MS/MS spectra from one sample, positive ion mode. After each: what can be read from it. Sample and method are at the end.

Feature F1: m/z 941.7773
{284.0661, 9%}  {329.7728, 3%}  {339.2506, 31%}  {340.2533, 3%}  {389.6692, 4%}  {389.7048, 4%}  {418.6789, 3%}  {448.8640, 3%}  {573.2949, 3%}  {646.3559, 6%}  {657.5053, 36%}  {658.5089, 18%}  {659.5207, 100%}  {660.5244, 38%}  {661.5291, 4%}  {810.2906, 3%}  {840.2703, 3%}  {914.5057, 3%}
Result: Best ion formula, uncertain: C57H106NaO8+. Elutes at 2084 s.
Peaks:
339.2506 C18H36NaO4+
657.5053 C39H70NaO6+
659.5207 C39H72NaO6+

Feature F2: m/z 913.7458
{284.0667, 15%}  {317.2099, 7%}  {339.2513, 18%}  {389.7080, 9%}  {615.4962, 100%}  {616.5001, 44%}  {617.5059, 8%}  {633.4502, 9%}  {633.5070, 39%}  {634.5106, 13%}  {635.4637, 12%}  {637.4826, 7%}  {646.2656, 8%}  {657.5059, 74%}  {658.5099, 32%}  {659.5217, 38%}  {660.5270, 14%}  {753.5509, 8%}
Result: Best ion formula, uncertain: C55H102NaO8+. Elutes at 2099 s.
Peaks:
317.2099 C18H30NaO3+
339.2513 C18H36NaO4+
615.4962 C37H68NaO5+
633.5070 C37H70NaO6+
657.5059 C39H70NaO6+
659.5217 C39H72NaO6+

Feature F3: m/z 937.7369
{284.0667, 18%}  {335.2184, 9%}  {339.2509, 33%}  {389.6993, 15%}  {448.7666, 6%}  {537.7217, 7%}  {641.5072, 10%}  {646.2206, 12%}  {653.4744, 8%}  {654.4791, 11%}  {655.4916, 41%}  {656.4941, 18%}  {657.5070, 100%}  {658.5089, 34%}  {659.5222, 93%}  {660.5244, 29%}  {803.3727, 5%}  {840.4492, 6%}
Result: Best ion formula, uncertain: C57H100NaO8+. The selected precursor is its M+2 isotope peak. Elutes at 2115 s.

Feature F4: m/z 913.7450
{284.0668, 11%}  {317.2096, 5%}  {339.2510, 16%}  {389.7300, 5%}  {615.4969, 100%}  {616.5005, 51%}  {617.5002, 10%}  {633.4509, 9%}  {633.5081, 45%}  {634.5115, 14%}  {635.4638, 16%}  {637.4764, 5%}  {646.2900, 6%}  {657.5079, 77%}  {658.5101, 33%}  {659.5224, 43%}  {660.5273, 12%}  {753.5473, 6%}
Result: Best ion formula, uncertain: C55H102NaO8+. Elutes at 2144 s.
Peaks:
317.2096 C18H30NaO3+
339.2510 C18H36NaO4+
615.4969 C37H68NaO5+
657.5079 C39H70NaO6+
659.5224 C39H72NaO6+

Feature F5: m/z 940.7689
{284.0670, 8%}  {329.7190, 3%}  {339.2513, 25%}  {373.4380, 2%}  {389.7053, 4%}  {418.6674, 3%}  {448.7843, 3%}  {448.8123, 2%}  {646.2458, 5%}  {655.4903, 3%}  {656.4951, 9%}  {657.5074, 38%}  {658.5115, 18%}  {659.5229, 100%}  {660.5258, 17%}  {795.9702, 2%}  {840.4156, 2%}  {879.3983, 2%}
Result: Best ion formula, uncertain: C57H104NaO8+. Elutes at 2148 s.

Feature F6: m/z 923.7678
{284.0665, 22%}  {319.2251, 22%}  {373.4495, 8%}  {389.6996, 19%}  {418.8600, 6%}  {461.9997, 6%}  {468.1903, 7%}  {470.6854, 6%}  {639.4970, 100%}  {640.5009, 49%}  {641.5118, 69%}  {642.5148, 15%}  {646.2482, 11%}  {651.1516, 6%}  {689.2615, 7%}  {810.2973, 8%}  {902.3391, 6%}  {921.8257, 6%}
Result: Best ion formula, uncertain: C57H104NaO7+. This ion alone may not settle the call. Elutes at 2149 s.
Peaks:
319.2251 C18H32NaO3+
639.4970 C39H68NaO5+
641.5118 C39H70NaO5+

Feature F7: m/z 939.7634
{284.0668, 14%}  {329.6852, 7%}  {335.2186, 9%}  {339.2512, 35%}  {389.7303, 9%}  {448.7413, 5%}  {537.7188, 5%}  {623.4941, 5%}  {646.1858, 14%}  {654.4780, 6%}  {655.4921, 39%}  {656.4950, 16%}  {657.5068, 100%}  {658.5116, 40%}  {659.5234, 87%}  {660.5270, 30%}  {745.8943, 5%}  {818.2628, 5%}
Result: Best ion formula, uncertain: C57H104NaO8+. Elutes at 2158 s.
Peaks:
335.2186 C18H32NaO4+
339.2512 C18H36NaO4+
655.4921 C39H68NaO6+
657.5068 C39H70NaO6+

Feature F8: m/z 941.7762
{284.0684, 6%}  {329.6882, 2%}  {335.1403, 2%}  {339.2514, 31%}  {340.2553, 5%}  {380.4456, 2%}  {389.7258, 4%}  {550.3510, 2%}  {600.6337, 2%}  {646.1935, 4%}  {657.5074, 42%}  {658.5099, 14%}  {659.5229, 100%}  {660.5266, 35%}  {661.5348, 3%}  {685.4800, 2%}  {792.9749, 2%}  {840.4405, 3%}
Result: Best ion formula, uncertain: C57H106NaO8+. Elutes at 2160 s.
Peaks:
339.2514 C18H36NaO4+
657.5074 C39H70NaO6+
659.5229 C39H72NaO6+

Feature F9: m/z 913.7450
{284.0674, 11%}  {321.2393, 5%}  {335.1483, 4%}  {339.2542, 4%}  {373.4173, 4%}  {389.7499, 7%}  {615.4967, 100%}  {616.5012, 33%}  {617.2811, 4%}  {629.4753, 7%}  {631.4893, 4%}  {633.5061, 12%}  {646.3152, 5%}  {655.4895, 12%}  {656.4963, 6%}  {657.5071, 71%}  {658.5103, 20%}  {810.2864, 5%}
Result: Best ion formula, uncertain: C55H102NaO8+. Elutes at 2172 s.
Peaks:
339.2542 C20H35O4+
615.4967 C37H68NaO5+
629.4753 C37H66NaO6+
633.5061 C37H70NaO6+
655.4895 C39H68NaO6+
657.5071 C39H70NaO6+

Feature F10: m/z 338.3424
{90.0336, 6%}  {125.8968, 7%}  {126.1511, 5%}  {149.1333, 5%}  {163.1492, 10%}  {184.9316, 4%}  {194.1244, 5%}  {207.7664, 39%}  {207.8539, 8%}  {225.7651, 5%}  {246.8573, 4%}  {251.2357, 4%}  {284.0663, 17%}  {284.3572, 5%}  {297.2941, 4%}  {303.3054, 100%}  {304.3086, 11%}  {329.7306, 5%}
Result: Best ion formula, uncertain: C22H44NO+. Elutes at 2175 s.
Peaks:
149.1333 C11H17+
163.1492 C12H19+
303.3054 C22H39+

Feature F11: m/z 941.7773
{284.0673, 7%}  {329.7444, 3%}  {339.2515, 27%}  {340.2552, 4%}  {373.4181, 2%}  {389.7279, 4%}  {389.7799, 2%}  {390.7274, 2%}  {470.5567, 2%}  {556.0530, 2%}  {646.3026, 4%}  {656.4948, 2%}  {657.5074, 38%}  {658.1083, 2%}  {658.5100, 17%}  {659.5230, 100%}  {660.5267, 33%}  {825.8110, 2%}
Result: Best ion formula, uncertain: C57H106NaO8+. Elutes at 2192 s.
Peaks:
339.2515 C18H36NaO4+
657.5074 C39H70NaO6+
659.5230 C39H72NaO6+

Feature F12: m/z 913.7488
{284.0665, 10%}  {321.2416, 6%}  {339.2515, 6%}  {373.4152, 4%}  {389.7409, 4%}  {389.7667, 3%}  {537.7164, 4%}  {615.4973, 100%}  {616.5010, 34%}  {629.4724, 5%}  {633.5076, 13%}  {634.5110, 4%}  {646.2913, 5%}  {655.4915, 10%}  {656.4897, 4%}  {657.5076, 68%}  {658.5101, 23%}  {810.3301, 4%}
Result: Best ion formula, uncertain: C55H102NaO8+. Elutes at 2208 s.
Peaks:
321.2416 C18H34NaO3+
339.2515 C18H36NaO4+
655.4915 C39H68NaO6+
657.5076 C39H70NaO6+

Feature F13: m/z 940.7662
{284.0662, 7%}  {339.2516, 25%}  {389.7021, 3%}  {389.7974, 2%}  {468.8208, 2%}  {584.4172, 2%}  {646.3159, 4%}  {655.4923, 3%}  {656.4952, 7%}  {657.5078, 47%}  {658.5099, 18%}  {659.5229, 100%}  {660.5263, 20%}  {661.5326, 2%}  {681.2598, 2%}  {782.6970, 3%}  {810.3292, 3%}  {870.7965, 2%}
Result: Best ion formula, uncertain: C57H104NaO8+. Elutes at 2222 s.

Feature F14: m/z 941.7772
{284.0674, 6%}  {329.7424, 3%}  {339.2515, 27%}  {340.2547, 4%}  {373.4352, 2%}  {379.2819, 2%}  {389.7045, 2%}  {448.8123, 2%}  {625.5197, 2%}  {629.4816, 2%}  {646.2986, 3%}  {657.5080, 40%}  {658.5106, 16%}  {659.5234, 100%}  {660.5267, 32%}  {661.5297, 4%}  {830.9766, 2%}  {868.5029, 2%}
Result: Best ion formula, uncertain: C57H106NaO8+. Elutes at 2232 s.
Peaks:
339.2515 C18H36NaO4+
657.5080 C39H70NaO6+

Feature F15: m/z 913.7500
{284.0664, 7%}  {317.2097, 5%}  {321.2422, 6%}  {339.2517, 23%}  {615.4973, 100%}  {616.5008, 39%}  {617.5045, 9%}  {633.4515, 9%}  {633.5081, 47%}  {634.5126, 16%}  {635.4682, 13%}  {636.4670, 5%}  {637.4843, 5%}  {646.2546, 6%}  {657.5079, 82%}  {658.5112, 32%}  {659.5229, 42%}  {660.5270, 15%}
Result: Best ion formula, uncertain: C55H102NaO8+. Elutes at 2253 s.
Peaks:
317.2097 C18H30NaO3+
321.2422 C20H33O3+
339.2517 C18H36NaO4+
657.5079 C39H70NaO6+
659.5229 C39H72NaO6+

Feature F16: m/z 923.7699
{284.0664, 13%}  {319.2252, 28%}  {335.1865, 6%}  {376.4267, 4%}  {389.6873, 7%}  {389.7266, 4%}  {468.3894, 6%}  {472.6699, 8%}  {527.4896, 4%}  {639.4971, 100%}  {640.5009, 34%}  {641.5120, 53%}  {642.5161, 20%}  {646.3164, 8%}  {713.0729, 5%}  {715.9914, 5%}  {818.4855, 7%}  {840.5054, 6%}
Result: Best ion formula, uncertain: C57H104NaO7+. This ion alone may not settle the call. Elutes at 2263 s.
Peaks:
319.2252 C18H32NaO3+
335.1865 C19H27O5+
639.4971 C39H68NaO5+
641.5120 C39H70NaO5+

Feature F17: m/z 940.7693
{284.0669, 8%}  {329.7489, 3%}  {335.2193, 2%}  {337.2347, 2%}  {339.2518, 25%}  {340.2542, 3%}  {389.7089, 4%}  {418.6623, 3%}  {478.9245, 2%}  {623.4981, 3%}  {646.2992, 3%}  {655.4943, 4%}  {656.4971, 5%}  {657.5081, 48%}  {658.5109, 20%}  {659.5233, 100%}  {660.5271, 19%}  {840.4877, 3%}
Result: Best ion formula, uncertain: C57H104NaO8+. Elutes at 2264 s.

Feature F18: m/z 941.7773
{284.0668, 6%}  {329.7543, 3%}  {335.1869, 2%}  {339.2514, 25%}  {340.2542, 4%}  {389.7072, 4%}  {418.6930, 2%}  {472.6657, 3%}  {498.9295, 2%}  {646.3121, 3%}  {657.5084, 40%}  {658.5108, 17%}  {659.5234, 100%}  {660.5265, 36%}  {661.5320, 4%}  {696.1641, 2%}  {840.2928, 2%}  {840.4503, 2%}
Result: Best ion formula, uncertain: C57H106NaO8+. Elutes at 2267 s.
Peaks:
339.2514 C18H36NaO4+
657.5084 C39H70NaO6+

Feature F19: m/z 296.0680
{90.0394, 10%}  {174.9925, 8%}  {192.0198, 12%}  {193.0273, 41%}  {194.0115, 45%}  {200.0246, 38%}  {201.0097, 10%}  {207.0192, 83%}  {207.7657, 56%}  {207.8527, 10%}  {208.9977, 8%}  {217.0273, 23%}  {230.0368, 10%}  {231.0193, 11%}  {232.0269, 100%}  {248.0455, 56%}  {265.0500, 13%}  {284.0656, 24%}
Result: Ranked ion formulas (unconfirmed): C15H10N3O4+ 0.45. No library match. Elutes at 2329 s.

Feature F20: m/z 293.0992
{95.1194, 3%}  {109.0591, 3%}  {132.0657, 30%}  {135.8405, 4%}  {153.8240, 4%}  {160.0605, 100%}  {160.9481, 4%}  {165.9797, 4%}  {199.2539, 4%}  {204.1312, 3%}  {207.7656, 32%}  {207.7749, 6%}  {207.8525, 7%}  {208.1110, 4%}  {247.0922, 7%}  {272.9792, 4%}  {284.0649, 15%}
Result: Best ion formula, uncertain: C10H17N2O8+. The call may need more than this one scan. Elutes at 2404 s.
Chance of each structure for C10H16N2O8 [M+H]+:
48% EDTA, O=C(O)CN(CCN(CC(=O)O)CC(=O)O)CC(=O)O
52% something else
Peaks:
132.0657 C5H10NO3+
160.0605 C6H10NO4+
247.0922 C9H15N2O6+

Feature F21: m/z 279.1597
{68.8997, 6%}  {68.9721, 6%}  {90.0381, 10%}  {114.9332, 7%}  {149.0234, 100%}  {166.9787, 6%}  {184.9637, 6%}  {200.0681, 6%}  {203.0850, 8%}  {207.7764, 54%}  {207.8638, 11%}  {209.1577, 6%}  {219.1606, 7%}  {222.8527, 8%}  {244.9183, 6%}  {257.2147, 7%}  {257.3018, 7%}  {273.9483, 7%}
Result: Ion C16H23O4+, likely [M+H]+ of C16H22O4; structure open. Likely class: Benzene and substituted derivatives. Elutes at 2431 s.
Chance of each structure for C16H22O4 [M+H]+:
5% Octyl hydrogen phthalate, CCCCCCCCOC(=O)c1ccccc1C(=O)O
4% Diisobutyl phthalate, CC(C)COC(=O)c1ccccc1C(=O)OCC(C)C
4% Dibutyl phthalate, CCCCOC(=O)c1ccccc1C(=O)OCCCC
87% something else
Peaks:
149.0234 C8H5O3+

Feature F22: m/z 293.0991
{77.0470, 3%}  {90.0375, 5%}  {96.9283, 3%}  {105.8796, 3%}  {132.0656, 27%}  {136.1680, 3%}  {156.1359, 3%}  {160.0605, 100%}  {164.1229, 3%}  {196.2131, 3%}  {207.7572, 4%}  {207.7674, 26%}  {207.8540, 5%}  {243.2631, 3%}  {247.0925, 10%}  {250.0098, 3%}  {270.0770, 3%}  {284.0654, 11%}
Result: Best ion formula, uncertain: C10H17N2O8+. The call may need more than this one scan. Elutes at 2466 s.
Chance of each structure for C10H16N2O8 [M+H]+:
48% EDTA, O=C(O)CN(CCN(CC(=O)O)CC(=O)O)CC(=O)O
52% something else
Peaks:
132.0656 C5H10NO3+
160.0605 C6H10NO4+
247.0925 C9H15N2O6+

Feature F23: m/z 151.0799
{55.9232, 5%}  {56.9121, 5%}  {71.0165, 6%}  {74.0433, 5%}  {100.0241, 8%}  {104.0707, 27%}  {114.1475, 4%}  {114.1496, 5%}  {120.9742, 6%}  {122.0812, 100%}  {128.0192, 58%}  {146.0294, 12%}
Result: Best ion formula, uncertain: C5H12NO4+. The selected precursor is its M+1 isotope peak. Elutes at 2504 s.

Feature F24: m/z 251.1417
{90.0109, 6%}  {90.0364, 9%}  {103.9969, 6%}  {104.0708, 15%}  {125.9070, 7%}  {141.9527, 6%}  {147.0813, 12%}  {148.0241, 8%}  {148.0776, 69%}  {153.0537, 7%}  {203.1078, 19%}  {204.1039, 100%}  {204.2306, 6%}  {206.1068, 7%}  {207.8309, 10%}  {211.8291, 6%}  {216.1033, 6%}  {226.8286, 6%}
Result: Low-mass fragments fit 104.0708 C4H10NO2+. Formula: undetermined. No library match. Elutes at 2596 s.

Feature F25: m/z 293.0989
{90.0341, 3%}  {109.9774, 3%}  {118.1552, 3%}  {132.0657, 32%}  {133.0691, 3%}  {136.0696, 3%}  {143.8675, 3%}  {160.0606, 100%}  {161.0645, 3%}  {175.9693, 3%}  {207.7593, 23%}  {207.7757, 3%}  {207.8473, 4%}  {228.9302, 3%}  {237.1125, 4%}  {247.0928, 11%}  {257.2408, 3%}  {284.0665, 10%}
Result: [M+H]+ of C10H16N2O8, probably EDTA, O=C(O)CN(CCN(CC(=O)O)CC(=O)O)CC(=O)O. Likely class: Carboxylic acids and derivatives. This scan alone may not settle the call. Elutes at 2648 s.
Chance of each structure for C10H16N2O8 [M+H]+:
88% EDTA, O=C(O)CN(CCN(CC(=O)O)CC(=O)O)CC(=O)O
12% something else
Peaks:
132.0657 C5H10NO3+
160.0606 C6H10NO4+
247.0928 C9H15N2O6+

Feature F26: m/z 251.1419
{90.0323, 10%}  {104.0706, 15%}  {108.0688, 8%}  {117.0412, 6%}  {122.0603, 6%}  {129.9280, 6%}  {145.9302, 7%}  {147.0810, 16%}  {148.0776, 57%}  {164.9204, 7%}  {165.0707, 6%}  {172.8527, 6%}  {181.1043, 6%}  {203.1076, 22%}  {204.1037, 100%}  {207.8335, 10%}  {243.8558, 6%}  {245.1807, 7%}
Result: Low-mass fragments fit 165.0707 C13H9+, 104.0706 C4H10NO2+. Formula: undetermined. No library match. Elutes at 2720 s.

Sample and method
Source given for the study: Actinobacteria
Dataset: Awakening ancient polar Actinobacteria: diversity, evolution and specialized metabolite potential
